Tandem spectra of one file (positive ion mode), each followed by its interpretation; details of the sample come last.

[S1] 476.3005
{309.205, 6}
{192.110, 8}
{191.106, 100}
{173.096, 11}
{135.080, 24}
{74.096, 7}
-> Likely CCCCOCCOCC(O)COc1ccc(C(C)(C)c2ccc(OCC3CO3)cc2)cc1 (C27H38O6, [M+NH4]+). Likely class: Benzene and substituted derivatives. RT 6.7 min.
Ranked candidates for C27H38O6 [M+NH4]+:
- CCCCOCCOCC(O)COc1ccc(C(C)(C)c2ccc(OCC3CO3)cc2)cc1, p=78%
- other, p=22%
Peak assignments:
- 309.205 C18H29O4+ (*C(C)(C)c1ccc(OCC(O)COCCOCCCC)cc1)
- 191.106 C12H15O2+ (*C(C)(C)c1ccc(OCC2CO2)cc1)
- 173.096 C12H13O+
- 135.080 C9H11O+

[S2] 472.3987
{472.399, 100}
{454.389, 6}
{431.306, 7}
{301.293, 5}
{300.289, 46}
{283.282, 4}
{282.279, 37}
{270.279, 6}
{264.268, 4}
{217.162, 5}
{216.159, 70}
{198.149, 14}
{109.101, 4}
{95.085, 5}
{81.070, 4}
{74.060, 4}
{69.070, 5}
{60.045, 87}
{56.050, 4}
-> Tentatively the lipid Cer 27:1;O4 (C27H53NO5, [M+H]+). RT 6.7 min.
Peak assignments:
- 472.399 precursor
- 454.389 C27H52NO4+ loss of H2O
- 300.289 C18H38NO2+
- 282.279 C18H36NO+
- 270.279 C17H36NO+
- 264.268 C18H34N+
- 216.159 C11H22NO3+
- 198.149 C11H20NO2+
- 109.101 C8H13+
- 95.085 C7H11+
- 81.070 C6H9+
- 74.060 C3H8NO+
- 69.070 C5H9+
- 60.045 C2H6NO+
- 56.050 C3H6N+

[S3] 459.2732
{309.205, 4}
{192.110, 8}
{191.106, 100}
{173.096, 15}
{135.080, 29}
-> Likely CCCCOCCOCC(O)COc1ccc(C(C)(C)c2ccc(OCC3CO3)cc2)cc1 (C27H38O6, [M+H]+). Likely class: Benzene and substituted derivatives. RT 6.7 min.
Ranked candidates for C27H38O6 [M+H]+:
- CCCCOCCOCC(O)COc1ccc(C(C)(C)c2ccc(OCC3CO3)cc2)cc1, p=71%
- other, p=29%
Peak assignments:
- 309.205 C18H29O4+ (*C(C)(C)c1ccc(OCC(O)COCCOCCCC)cc1)
- 191.106 C12H15O2+ (*C(C)(C)c1ccc(OCC2CO2)cc1)
- 173.096 C12H13O+
- 135.080 C9H11O+

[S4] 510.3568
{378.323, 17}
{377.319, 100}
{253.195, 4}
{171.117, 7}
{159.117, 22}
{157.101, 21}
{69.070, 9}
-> Tentative composition C32H48NO4+. RT 6.7 min.
Peak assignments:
- 377.319 C28H41+
- 253.195 C19H25+
- 171.117 C13H15+
- 159.117 C12H15+
- 157.101 C12H13+
- 69.070 C5H9+

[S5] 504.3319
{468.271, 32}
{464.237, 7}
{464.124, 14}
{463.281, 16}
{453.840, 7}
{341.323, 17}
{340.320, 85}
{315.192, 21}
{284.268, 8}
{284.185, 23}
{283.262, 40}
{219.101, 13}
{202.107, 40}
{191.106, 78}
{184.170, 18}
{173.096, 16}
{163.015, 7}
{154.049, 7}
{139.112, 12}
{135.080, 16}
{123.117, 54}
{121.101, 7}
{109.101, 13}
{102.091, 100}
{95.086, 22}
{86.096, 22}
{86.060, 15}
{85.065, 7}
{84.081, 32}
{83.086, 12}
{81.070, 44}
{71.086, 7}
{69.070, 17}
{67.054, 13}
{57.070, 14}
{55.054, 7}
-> Tentative composition C29H46NO6+. A better scan would help confirm this. RT 6.7 min.
Peak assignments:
- 340.320 C21H42NO2+
- 284.185 C15H26NO4+
- 283.262 C18H35O2+
- 219.101 C13H15O3+
- 202.107 C9H16NO4+
- 191.106 C12H15O2+
- 184.170 C11H22NO+
- 173.096 C12H13O+
- 154.049 C7H8NO3+
- 139.112 C9H15O+
- 135.080 C9H11O+
- 123.117 C9H15+
- 121.101 C9H13+
- 109.101 C8H13+
- 102.091 C5H12NO+
- 95.086 C7H11+
- 86.096 C5H12N+
- 86.060 C4H8NO+
- 85.065 C5H9O+
- 84.081 C5H10N+
- 83.086 C6H11+
- 81.070 C6H9+
- 71.086 C5H11+
- 69.070 C5H9+
- 67.054 C5H7+
- 57.070 C4H9+
- 55.054 C4H7+

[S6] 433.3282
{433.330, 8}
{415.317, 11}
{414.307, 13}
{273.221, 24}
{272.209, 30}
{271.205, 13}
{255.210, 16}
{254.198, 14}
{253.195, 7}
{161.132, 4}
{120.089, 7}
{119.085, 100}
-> Tentatively Barbourgenin, CC1C2C(CC3C4CCC5CC(O)CCC5(C)C4CCC32C)OC12CCC(CO)CO2 or a related isomer (C27H44O4, [M+H]+). RT 6.7 min.
Peak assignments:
- 433.330 precursor
- 273.221 C19H29O+
- 271.205 C19H27O+
- 255.210 C19H27+
- 161.132 C12H17+
- 119.085 C9H11+

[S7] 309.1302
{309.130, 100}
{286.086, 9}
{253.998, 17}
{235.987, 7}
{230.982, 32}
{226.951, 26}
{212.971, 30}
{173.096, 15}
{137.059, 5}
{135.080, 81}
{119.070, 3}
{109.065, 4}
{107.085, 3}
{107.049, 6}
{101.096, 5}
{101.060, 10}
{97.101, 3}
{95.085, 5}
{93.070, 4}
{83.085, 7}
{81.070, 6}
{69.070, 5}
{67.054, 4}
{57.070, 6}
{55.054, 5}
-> Tentative composition C14H22NaO6+. A better scan would help confirm this. RT 6.7 min.

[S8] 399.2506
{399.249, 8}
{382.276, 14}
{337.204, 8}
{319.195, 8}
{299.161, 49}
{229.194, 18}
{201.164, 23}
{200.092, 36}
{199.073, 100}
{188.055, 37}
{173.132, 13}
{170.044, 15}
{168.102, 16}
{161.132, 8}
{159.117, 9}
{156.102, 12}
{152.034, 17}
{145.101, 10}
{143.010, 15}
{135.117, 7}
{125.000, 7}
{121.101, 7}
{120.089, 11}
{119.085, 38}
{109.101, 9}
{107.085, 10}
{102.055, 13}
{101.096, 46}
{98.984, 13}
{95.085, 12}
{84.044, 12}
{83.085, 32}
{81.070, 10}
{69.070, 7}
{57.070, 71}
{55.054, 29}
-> Tentatively Tri(butoxyethyl)phosphate, CCCCOCCOP(=O)(OCCOCCCC)OCCOCCCC (C18H39O7P, [M+H]+). Likely class: Organic phosphoric acids and derivatives. RT 6.8 min.
Ranked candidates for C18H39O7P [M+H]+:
- Tri(butoxyethyl)phosphate, CCCCOCCOP(=O)(OCCOCCCC)OCCOCCCC, p=58%
- other, p=42%
Peak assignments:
- 399.249 precursor
- 299.161 C12H28O6P+
- 229.194 C17H25+
- 201.164 C15H21+
- 199.073 C6H16O5P+
- 173.132 C13H17+
- 161.132 C12H17+
- 159.117 C12H15+
- 145.101 C11H13+
- 143.010 C2H8O5P+
- 135.117 C10H15+
- 125.000 C2H6O4P+
- 121.101 C9H13+
- 119.085 C9H11+
- 109.101 C8H13+
- 107.085 C8H11+
- 101.096 C6H13O+
- 98.984 H4O4P+
- 95.085 C7H11+
- 83.085 C6H11+
- 81.070 C6H9+
- 69.070 C5H9+
- 57.070 C4H9+
- 55.054 C4H7+

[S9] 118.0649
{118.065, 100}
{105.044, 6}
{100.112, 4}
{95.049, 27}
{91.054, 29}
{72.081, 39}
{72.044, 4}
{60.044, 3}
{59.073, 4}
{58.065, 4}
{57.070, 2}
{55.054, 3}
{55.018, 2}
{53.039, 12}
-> Tentative composition C8H8N+. RT 6.8 min.

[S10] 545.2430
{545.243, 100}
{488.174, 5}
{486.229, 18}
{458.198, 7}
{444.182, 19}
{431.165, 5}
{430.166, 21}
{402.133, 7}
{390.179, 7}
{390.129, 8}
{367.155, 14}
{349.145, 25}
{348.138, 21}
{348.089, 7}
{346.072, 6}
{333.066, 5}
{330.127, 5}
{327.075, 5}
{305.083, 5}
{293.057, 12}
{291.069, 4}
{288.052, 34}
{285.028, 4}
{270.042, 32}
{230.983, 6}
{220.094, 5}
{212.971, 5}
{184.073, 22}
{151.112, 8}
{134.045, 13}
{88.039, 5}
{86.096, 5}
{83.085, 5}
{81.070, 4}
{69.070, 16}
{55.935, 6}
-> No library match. Formula: undetermined. By mass alone: 151.112 C10H15O+, 88.039 C3H6NO2+, 86.096 C5H12N+, 83.085 C6H11+, 81.070 C6H9+, 69.070 C5H9+. RT 6.8 min.

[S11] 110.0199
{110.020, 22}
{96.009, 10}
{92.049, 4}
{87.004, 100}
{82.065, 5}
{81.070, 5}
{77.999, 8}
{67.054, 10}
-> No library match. Formula: undetermined. RT 6.8 min.

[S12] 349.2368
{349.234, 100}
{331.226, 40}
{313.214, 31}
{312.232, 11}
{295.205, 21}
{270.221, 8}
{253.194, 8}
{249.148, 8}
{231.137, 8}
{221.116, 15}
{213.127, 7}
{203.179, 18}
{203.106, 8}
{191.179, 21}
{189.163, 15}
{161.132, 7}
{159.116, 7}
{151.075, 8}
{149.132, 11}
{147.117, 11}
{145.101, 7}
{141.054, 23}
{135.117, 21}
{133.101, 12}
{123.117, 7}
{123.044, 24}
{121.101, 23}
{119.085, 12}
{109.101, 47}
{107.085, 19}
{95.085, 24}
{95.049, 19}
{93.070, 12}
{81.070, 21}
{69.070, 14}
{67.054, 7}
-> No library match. Formula: undetermined. Precursor loses H2O to 331.226, 3 H2O to 295.205, C6H10O4 to 203.179. By mass alone: 161.132 C12H17+, 159.116 C12H15+, 149.132 C11H17+, 147.117 C11H15+, 145.101 C11H13+, 141.054 C7H9O3+, 135.117 C10H15+, 133.101 C10H13+, 123.117 C9H15+, 123.044 C7H7O2+, 121.101 C9H13+, 119.085 C9H11+, 109.101 C8H13+, 107.085 C8H11+, 95.085 C7H11+, 95.049 C6H7O+, 93.070 C7H9+, 81.070 C6H9+, 69.070 C5H9+, 67.054 C5H7+. RT 6.8 min.

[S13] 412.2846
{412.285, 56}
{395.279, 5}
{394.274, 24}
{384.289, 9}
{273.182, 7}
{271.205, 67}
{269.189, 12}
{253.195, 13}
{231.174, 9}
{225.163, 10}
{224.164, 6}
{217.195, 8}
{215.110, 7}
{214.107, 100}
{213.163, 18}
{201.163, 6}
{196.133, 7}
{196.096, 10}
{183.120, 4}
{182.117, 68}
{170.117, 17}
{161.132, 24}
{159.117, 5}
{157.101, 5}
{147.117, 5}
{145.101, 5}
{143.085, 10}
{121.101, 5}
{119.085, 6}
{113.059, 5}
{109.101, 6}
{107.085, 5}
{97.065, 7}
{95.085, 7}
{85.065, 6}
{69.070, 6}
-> Likely formula C26H37NO3 ([M+H]+, ion C26H38NO3+). Likely class: Prenol lipids. RT 6.8 min.
Peak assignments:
- 412.285 precursor
- 394.274 C26H36NO2+ loss of H2O
- 384.289 C25H38NO2+ loss of CO
- 271.205 C19H27O+
- 269.189 C19H25O+
- 253.195 C19H25+
- 231.174 C16H23O+
- 225.163 C17H21+
- 224.164 C13H22NO2+
- 217.195 C16H25+
- 213.163 C16H21+
- 201.163 C15H21+
- 196.133 C11H18NO2+
- 196.096 C10H14NO3+
- 182.117 C10H16NO2+
- 170.117 C9H16NO2+
- 161.132 C12H17+
- 159.117 C12H15+
- 157.101 C12H13+
- 147.117 C11H15+
- 145.101 C11H13+
- 143.085 C11H11+
- 121.101 C9H13+
- 119.085 C9H11+
- 113.059 C6H9O2+
- 109.101 C8H13+
- 107.085 C8H11+
- 97.065 C6H9O+
- 95.085 C7H11+
- 85.065 C5H9O+
- 69.070 C5H9+

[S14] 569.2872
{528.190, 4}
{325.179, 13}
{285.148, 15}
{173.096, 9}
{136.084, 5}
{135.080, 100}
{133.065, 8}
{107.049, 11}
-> Tentatively CC(C)(c1ccc(O)cc1)c1ccc(OCC(O)COc2ccc(C(C)(C)c3ccc(OCC4CO4)cc3)cc2)cc1 or a related isomer (C36H40O6, [M+H]+). Likely class: Benzene and substituted derivatives. RT 6.8 min.
Ranked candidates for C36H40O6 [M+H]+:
- CC1(C)c2ccc(cc2)OCC(O)COc2ccc(cc2)C(C)(C)c2ccc(cc2)OCC(O)COc2ccc1cc2, p=30%
- CC(C)(c1ccc(O)cc1)c1ccc(OCC(O)COc2ccc(C(C)(C)c3ccc(OCC4CO4)cc3)cc2)cc1, p=25%
- other, p=45%
Peak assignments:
- 325.179 C21H25O3+
- 285.148 C18H21O3+
- 173.096 C12H13O+
- 135.080 C9H11O+
- 133.065 C9H9O+
- 107.049 C7H7O+

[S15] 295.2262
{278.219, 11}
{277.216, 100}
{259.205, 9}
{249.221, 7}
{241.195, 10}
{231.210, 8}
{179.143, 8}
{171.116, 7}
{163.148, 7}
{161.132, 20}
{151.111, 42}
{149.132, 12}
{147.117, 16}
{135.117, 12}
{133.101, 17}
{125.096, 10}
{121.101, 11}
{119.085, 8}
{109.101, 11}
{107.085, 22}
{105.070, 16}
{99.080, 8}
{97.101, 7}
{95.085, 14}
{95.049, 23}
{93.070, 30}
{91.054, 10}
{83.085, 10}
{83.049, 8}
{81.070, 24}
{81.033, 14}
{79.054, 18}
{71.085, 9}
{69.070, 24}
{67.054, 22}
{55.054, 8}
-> Tentatively the lipid FA 18:3;O (C18H30O3, [M+H]+). RT 6.8 min.
Peak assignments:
- 277.216 C18H29O2+ loss of H2O
- 259.205 C18H27O+ loss of 2 H2O
- 249.221 C17H29O+ loss of CH2O2
- 241.195 C18H25+ loss of 3 H2O
- 231.210 C17H27+ loss of CH2O2 + H2O
- 179.143 C12H19O+
- 163.148 C12H19+
- 161.132 C12H17+
- 151.111 C10H15O+
- 149.132 C11H17+
- 147.117 C11H15+
- 135.117 C10H15+
- 133.101 C10H13+
- 125.096 C8H13O+
- 121.101 C9H13+
- 119.085 C9H11+
- 109.101 C8H13+
- 107.085 C8H11+
- 105.070 C8H9+
- 99.080 C6H11O+
- 97.101 C7H13+
- 95.085 C7H11+
- 95.049 C6H7O+
- 93.070 C7H9+
- 91.054 C7H7+
- 83.085 C6H11+
- 83.049 C5H7O+
- 81.070 C6H9+
- 81.033 C5H5O+
- 79.054 C6H7+
- 71.085 C5H11+
- 69.070 C5H9+
- 67.054 C5H7+
- 55.054 C4H7+

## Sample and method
Source: Alternaria
Mass spectrometer: Q Exactive
Preparation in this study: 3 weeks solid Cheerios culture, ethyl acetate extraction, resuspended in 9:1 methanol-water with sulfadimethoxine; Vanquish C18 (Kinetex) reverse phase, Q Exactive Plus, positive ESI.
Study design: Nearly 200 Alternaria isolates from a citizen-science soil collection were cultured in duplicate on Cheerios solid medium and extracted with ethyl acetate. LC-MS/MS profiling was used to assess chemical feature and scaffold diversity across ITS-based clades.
Material: fungal culture extract
Time: 3 weeks
Extract: ethyl acetate
Method: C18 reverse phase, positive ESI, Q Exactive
Dataset: Chemical and Genetic Fungal Diversity
